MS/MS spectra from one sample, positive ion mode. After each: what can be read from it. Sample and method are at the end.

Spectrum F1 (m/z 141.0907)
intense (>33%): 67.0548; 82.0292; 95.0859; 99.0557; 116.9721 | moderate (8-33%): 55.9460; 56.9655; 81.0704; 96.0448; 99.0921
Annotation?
Losses from the precursor: CH2O2 to 95.0859, C2H4O2 to 81.0704. By mass alone: 99.0921 C5H11N2+, 99.0557 C4H7N2O+, 96.0448 C5H6NO+, 95.0859 C7H11+, 82.0292 C4H4NO+, 81.0704 C6H9+, 67.0548 C5H7+. RT 0.1 min.

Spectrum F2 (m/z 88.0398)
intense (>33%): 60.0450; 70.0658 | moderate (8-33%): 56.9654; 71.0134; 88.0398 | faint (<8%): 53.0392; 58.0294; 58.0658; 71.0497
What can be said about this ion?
C3H6NO2+; most likely C3H5NO2 as [M+H]+. No structure assigned. Confidence 0.86. RT 0.2 min.
Structure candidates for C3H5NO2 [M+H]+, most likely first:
Dehydroalanine, C=C(N)C(=O)O 0.14
2-Oxazolidinone, O=C1NCCO1 0.14
Pyruvamide, CC(=O)C(N)=O 0.12
2-iminiopropanoate, CC(=N)C(=O)O 0.06
3-hydroxy-3-methylaziridin-2-one, CC1(O)NC1=O 0.03
none of these 0.51
Fragment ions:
60.0450: C2H6NO+ (CO lost)
71.0134: C3H3O2+ (NH3 lost)
88.0398: C3H6NO2+ (precursor)

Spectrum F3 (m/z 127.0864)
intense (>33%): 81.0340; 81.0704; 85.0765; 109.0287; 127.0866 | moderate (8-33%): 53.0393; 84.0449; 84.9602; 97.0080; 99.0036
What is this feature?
C6H11N2O+; most likely C6H10N2O as [M+H]+. No structure assigned. Confidence 0.80. RT 0.3 min.
Fragment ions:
53.0393: C4H5+ (C2H6N2O lost)
81.0340: C5H5O+ (CH6N2 lost)
84.0449: C4H6NO+ (C2H5N lost)
85.0765: C4H9N2+ (C2H2O lost)
127.0866: C6H11N2O+ (precursor)

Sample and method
Source: Arabidopsis thaliana
Mass spectrometer: Q Exactive
Genotype: wild type (Col)
Extract: methanol-water (1:1)
Time: 0 h after wounding
Method: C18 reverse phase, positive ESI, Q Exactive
Setting: ambient light
Treatment: wounding
Material: leaves
Data set: Athaliana WT mutant 0-6h positive mode
